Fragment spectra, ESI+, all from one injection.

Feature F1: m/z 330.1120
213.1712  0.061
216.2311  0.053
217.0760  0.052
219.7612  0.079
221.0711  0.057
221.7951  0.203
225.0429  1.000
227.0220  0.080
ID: Likely siloxane background ion. Eluted at 15.9 min.

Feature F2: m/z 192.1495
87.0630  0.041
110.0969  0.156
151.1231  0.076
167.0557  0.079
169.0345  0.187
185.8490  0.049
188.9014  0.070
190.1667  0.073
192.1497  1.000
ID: Best ion formula, uncertain: C11H18N3+. Eluted at 15.9 min.

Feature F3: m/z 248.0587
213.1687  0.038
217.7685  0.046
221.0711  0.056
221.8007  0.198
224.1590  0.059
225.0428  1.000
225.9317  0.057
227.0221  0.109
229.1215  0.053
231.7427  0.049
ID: Likely siloxane background ion. This scan alone may not settle the call. Eluted at 16.0 min.

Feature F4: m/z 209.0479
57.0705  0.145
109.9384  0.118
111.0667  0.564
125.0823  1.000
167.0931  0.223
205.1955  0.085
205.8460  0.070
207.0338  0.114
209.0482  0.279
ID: Likely metal adduct ion. This scan alone may not settle the call. Eluted at 16.0 min.

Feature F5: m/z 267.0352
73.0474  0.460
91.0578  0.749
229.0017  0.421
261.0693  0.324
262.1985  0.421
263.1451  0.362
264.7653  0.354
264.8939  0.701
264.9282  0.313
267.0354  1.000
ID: Likely metal adduct ion. This scan alone may not settle the call. Eluted at 16.0 min.

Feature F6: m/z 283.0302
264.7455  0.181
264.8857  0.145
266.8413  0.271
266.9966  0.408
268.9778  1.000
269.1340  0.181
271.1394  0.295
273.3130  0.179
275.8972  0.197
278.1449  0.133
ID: Likely inorganic or metal-containing ion. This scan alone may not settle the call. Eluted at 16.0 min.

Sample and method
MS platform: Q Exactive HF
Preparation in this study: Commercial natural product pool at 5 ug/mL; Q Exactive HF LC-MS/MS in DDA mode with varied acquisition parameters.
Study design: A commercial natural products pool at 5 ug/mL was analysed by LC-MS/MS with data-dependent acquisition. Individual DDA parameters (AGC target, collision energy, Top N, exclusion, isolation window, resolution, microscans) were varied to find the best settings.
Method: DDA, NCE 30
Dose: 5 ug/mL
Material: commercial natural products pool
Study: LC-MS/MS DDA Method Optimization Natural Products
